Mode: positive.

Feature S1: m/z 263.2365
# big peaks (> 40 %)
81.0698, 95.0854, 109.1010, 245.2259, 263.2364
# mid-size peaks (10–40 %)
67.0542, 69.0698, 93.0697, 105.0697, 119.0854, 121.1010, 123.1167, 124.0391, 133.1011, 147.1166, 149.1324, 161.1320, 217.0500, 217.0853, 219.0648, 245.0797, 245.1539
A weak lead: FA 18:2, C18H32O2, [M+H-H2O]+. Retention 62 s.
Annotated peaks: 67.0542: C5H7+ loss of C13H24O | 69.0698: C5H9+ loss of C13H22O | 81.0698: C6H9+ loss of C12H22O | 93.0697: C7H9+ loss of C11H22O | 95.0854: C7H11+ loss of C11H20O | 105.0697: C8H9+ loss of C10H22O | 109.1010: C8H13+ loss of C10H18O | 119.0854: C9H11+ loss of C9H20O | 121.1010: C9H13+ loss of C9H18O | 123.1167: C9H15+ loss of C9H16O | 133.1011: C10H13+ loss of C8H18O | 147.1166: C11H15+ loss of C7H16O | 149.1324: C11H17+ loss of C7H14O | 161.1320: C12H17+ loss of C6H14O | 245.2259: C18H29+ loss of H2O | 263.2364: C18H31O+ (precursor)

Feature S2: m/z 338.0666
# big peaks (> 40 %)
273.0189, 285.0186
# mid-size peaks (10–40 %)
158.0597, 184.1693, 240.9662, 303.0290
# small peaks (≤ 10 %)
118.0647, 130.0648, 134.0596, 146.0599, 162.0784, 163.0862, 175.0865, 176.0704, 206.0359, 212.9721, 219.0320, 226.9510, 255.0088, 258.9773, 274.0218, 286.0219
Ion C12H18Cl2N3O4+, likely [M+NH4]+ of C12H14Cl2N2O4; structure open. Retention 59 s.
Chance of each structure for C12H14Cl2N2O4 [M+NH4]+: NC(=O)c1ccc(C(O)C(CO)NC(=O)C(Cl)Cl)cc1 (0.18) | O=CNc1ccc(C(O)C(CO)NC(=O)C(Cl)Cl)cc1 (in silico) (0.12) | not listed (0.70)
Annotated peaks: 146.0599: C9H8NO+ loss of C3H10Cl2N2O3 | 158.0597: C10H8NO+ loss of C2H10Cl2N2O3 | 163.0862: C9H11N2O+ loss of C3H7Cl2NO3 | 175.0865: C10H11N2O+ loss of C2H7Cl2NO3 | 176.0704: C10H10NO2+ loss of C2H8Cl2N2O2 | 206.0359: C11H9ClNO+ loss of CH9ClN2O3 | 212.9721: C6H7Cl2O4+ loss of C6H11N3 | 219.0320: C11H8ClN2O+ loss of CH10ClNO3 | 255.0088: C11H9Cl2N2O+ loss of CH9NO3 | 273.0189: C11H11Cl2N2O2+ loss of CH7NO2 | 285.0186: C12H11Cl2N2O2+ loss of 2 H2O + NH3 | 303.0290: C12H13Cl2N2O3+ loss of H2O + NH3

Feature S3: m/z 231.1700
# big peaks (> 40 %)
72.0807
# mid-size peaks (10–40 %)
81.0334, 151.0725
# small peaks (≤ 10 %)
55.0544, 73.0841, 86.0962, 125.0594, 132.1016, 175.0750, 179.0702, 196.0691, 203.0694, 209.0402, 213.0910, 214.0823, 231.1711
Ion C11H23N2O3+, likely [M+H]+ of C11H22N2O3; structure open. Retention 61 s.
Chance of each structure for C11H22N2O3 [M+H]+: Valylleucine, CC(C)CC(NC(=O)C(N)C(C)C)C(=O)O (0.14) | ValylIsoleucine, CCC(C)C(NC(=O)C(N)C(C)C)C(=O)O (0.06) | not listed (0.80)
Annotated peaks: 55.0544: C4H7+ loss of C7H16N2O3 | 72.0807: C4H10N+ loss of C7H13NO3 | 81.0334: C5H5O+ loss of C6H18N2O2 | 86.0962: C5H12N+ loss of C6H11NO3 | 132.1016: C6H14NO2+ loss of C5H9NO | 231.1711: C11H23N2O3+ (precursor)

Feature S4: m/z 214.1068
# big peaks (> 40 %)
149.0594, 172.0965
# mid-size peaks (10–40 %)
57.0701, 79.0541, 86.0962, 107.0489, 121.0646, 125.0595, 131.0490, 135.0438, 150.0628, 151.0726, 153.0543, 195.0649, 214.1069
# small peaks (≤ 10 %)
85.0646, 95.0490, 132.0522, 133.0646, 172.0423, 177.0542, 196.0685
Ion C10H16NO4+, likely [M+H]+ of C10H15NO4; structure open. Retention 66 s.
Annotated peaks: 57.0701: C4H9+ loss of C6H7NO4 | 79.0541: C6H7+ loss of C4H9NO4 | 85.0646: C5H9O+ loss of C5H7NO3 | 86.0962: C5H12N+ loss of C5H4O4 | 95.0490: C6H7O+ loss of C4H9NO3 | 107.0489: C7H7O+ loss of C3H9NO3 | 121.0646: C8H9O+ loss of C2H7NO3 | 125.0595: C7H9O2+ loss of C3H7NO2 | 131.0490: C9H7O+ loss of CH9NO3 | 133.0646: C9H9O+ loss of CH7NO3 | 135.0438: C8H7O2+ loss of C2H9NO2 | 149.0594: C9H9O2+ loss of CH7NO2 | 153.0543: C8H9O3+ loss of C2H7NO | 172.0965: C8H14NO3+ loss of C2H2O | 214.1069: C10H16NO4+ (precursor)

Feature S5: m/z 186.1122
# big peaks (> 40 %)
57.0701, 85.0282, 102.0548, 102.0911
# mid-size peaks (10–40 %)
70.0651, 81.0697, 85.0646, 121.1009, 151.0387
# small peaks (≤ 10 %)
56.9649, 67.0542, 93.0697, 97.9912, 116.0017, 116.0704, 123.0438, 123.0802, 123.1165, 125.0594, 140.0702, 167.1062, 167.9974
Ion C9H16NO3+, likely [M+H]+ of C9H15NO3; structure open. Retention 63 s.
Chance of each structure for C9H15NO3 [M+H]+: CC(=O)CC(=O)NC(=O)CC(C)C (in silico) (0.07) | 2-methyl-N-(3-oxobutanoyl)butanamide, CCC(C)C(=O)NC(=O)CC(C)=O (0.06) | N-(3-oxobutanoyl)pentanamide, CCCCC(=O)NC(=O)CC(C)=O (0.04) | not listed (0.83)
Annotated peaks: 57.0701: C4H9+ loss of C5H7NO3 | 67.0542: C5H7+ loss of C4H9NO3 | 70.0651: C4H8N+ loss of C5H8O3 | 81.0697: C6H9+ loss of C3H7NO3 | 85.0282: C4H5O2+ loss of C5H11NO | 85.0646: C5H9O+ loss of C4H7NO2 | 93.0697: C7H9+ loss of C2H7NO3 | 102.0548: C4H8NO2+ loss of C5H8O | 102.0911: C5H12NO+ loss of C4H4O2 | 116.0704: C5H10NO2+ loss of C4H6O | 123.0438: C7H7O2+ loss of C2H9NO | 123.0802: C8H11O+ loss of CH5NO2 | 125.0594: C7H9O2+ loss of C2H7NO | 140.0702: C7H10NO2+ loss of C2H6O

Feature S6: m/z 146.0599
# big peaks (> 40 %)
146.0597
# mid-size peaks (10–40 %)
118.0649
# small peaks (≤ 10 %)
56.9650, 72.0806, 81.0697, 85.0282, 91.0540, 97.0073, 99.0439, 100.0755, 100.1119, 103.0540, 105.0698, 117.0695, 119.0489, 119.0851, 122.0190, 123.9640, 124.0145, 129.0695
Ion formula probably C9H8NO+. Retention 58 s.

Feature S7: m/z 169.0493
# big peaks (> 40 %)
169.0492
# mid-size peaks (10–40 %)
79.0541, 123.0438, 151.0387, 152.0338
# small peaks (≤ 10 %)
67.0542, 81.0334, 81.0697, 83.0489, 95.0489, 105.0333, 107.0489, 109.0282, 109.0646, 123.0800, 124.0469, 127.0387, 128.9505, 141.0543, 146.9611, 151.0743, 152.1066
Ion C8H9O4+, likely [M+H]+ of C8H8O4; structure open. Retention 67 s.
Chance of each structure for C8H8O4 [M+H]+: Norcantharidin, O=C1OC(=O)C2C3CCC(O3)C12 (0.10) | 5,7,9-trioxatricyclo[6.3.0.02,6]undec-10-en-4-one, O=C1CC2C(O1)OC1OC=CC12 (0.04) | not listed (0.86)
Annotated peaks: 67.0542: C5H7+ loss of C3H2O4 | 79.0541: C6H7+ loss of C2H2O4 | 81.0334: C5H5O+ loss of C3H4O3 | 95.0489: C6H7O+ loss of C2H2O3 | 105.0333: C7H5O+ loss of CH2O2 + H2O | 107.0489: C7H7O+ loss of CH2O3 | 109.0282: C6H5O2+ loss of C2H4O2 | 123.0438: C7H7O2+ loss of CH2O2 | 151.0387: C8H7O3+ loss of H2O | 169.0492: C8H9O4+ (precursor)

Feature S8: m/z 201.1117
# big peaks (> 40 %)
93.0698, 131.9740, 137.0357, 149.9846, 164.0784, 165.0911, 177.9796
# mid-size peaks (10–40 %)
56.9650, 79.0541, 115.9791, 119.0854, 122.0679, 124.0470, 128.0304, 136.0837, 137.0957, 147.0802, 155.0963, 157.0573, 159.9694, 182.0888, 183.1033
Ion formula probably C10H17O4+. A better scan would help confirm this. Retention 60 s.

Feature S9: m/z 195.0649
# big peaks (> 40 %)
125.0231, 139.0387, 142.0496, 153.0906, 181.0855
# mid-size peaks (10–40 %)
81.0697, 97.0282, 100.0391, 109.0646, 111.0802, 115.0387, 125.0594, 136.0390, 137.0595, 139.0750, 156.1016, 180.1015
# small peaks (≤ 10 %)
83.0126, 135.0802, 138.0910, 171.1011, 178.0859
Ion C10H11O4+, likely [M+H]+ of C10H10O4; structure open. Retention 68 s.
Annotated peaks: 81.0697: C6H9+ loss of C4H2O4 | 83.0126: C4H3O2+ loss of C6H8O2 | 97.0282: C5H5O2+ loss of C5H6O2 | 109.0646: C7H9O+ loss of C3H2O3 | 111.0802: C7H11O+ loss of C3O3 | 115.0387: C5H7O3+ loss of C5H4O | 125.0231: C6H5O3+ loss of C4H6O | 125.0594: C7H9O2+ loss of C3H2O2 | 137.0595: C8H9O2+ loss of C2H2O2 | 139.0387: C7H7O3+ loss of C3H4O | 139.0750: C8H11O2+ loss of C2O2

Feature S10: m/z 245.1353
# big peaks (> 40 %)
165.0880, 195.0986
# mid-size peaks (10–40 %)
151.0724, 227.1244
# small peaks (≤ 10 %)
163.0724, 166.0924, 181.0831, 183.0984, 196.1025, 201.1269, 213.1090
Ion C8H17N6O3+, likely [M+H]+ of C8H16N6O3; structure open. Retention 60 s.
Chance of each structure for C8H16N6O3 [M+H]+: COCNc1nc(NCO)nc(NCOC)n1 (0.30) | COCN(COC)c1nc(N)nc(NCO)n1 (0.18) | not listed (0.52)
Annotated peaks: 163.0724: C6H7N6+ loss of C2H10O3 | 165.0880: C6H9N6+ loss of C2H8O3 | 181.0831: C6H9N6O+ loss of C2H8O2 | 195.0986: C7H11N6O+ loss of CH6O2 | 227.1244: C8H15N6O2+ loss of H2O

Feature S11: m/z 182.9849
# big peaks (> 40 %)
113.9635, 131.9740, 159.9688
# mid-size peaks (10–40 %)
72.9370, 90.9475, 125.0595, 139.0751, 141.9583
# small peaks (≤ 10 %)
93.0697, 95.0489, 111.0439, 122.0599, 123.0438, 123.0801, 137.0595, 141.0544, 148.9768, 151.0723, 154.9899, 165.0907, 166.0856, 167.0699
Likely iron adduct ion: FeC5H7N2O2+. A better scan would help confirm this. Retention 68 s.

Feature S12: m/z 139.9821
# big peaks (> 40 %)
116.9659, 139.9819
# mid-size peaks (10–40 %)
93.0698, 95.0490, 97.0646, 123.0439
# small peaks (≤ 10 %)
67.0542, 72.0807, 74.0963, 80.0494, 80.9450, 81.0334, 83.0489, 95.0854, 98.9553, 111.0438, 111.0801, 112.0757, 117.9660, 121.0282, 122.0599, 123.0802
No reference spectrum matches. Formula: undetermined. Retention 67 s.

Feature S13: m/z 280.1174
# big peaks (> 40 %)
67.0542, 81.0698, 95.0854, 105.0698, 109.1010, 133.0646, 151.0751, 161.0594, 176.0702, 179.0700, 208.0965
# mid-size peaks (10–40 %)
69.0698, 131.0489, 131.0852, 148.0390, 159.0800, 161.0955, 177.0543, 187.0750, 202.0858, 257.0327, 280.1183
Ion formula probably C14H18NO5+. Retention 59 s.
Chance of each structure for C14H17NO5 [M+H]+: C=C1C(O)C2(C(=O)N1OC)C(=CCC)C=CC(=O)C2O (0.26) | CCC=C1C=CC(=O)C(O)C12C(=O)N(OC)C1(C)OC21 (0.09) | not listed (0.65)
Annotated peaks: 67.0542: C5H7+ | 69.0698: C5H9+ | 81.0698: C6H9+ loss of C8H9NO5 | 95.0854: C7H11+ loss of C7H7NO5 | 105.0698: C8H9+ loss of C6H9NO5 | 109.1010: C8H13+ loss of C6H5NO5 | 131.0489: C9H7O+ loss of C5H11NO4 | 131.0852: C10H11+ loss of C4H7NO5 | 133.0646: C9H9O+ loss of C5H9NO4 | 148.0390: C8H6NO2+ loss of C6H12O3 | 151.0751: C9H11O2+ loss of C5H7NO3 | 159.0800: C11H11O+ loss of C3H7NO4 | 161.0594: C10H9O2+ loss of C4H9NO3 | 161.0955: C11H13O+ loss of C3H5NO4 | 176.0702: C10H10NO2+ loss of C4H8O3 | 177.0543: C10H9O3+ loss of C4H9NO2 | 179.0700: C10H11O3+ loss of C4H7NO2 | 187.0750: C12H11O2+ loss of C2H7NO3 | 202.0858: C12H12NO2+ loss of C2H6O3 | 208.0965: C11H14NO3+ loss of C3H4O2 | 280.1183: C14H18NO5+ (precursor)

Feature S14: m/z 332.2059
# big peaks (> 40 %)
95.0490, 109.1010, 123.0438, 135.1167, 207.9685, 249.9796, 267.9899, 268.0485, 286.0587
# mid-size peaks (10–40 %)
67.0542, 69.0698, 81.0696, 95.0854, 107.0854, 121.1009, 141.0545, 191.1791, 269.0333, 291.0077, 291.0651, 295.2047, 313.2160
Ion C16H30NO6+, likely [M+NH4]+ of C16H26O6; structure open. A better scan would help confirm this. Retention 64 s.
Annotated peaks: 67.0542: C5H7+ | 69.0698: C5H9+ | 81.0696: C6H9+ | 95.0490: C6H7O+ | 95.0854: C7H11+ | 107.0854: C8H11+ | 109.1010: C8H13+ | 121.1009: C9H13+ | 123.0438: C7H7O2+ | 135.1167: C10H15+ loss of C6H15NO6 | 141.0545: C7H9O3+ loss of C9H21NO3 | 191.1791: C14H23+ loss of C2H7NO6

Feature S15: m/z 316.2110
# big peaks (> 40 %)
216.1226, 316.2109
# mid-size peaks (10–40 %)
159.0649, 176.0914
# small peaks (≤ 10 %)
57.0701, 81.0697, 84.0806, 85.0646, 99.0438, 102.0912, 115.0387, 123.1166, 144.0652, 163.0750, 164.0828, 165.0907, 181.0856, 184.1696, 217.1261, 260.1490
Tentatively COC(=O)CCC(=O)OCCN1C(C)(C)CC(O)CC1(C)C (C16H29NO5, [M+H]+). Retention 60 s.
Chance of each structure for C16H29NO5 [M+H]+: COC(=O)CCC(=O)OCCN1C(C)(C)CC(O)CC1(C)C (0.64) | C=C(CC(=O)OC)OOCCN1C(C)(C)CC(O)CC1(C)C (0.06) | COC(=O)CCC(=O)OCCN1C(C)(C)CCC(O)C1(C)C (0.03) | not listed (0.27)
Annotated peaks: 84.0806: C5H10N+ | 85.0646: C5H9O+ | 102.0912: C5H12NO+ | 115.0387: C5H7O3+ | 123.1166: C9H15+ loss of C7H15NO5 | 159.0649: C7H11O4+ loss of C9H19NO | 163.0750: C10H11O2+ loss of C6H19NO3 | 165.0907: C10H13O2+ loss of C6H17NO3 | 176.0914: C7H14NO4+ loss of C9H16O | 216.1226: C10H18NO4+ loss of C6H12O | 316.2109: C16H30NO5+ (precursor)

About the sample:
Organism: Alternaria
Instrument: Q Exactive
Method: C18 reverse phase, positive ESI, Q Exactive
Extract: ethyl acetate
Material: fungal culture extract
Time: 3 weeks
Data set: Chemical and Genetic Fungal Diversity
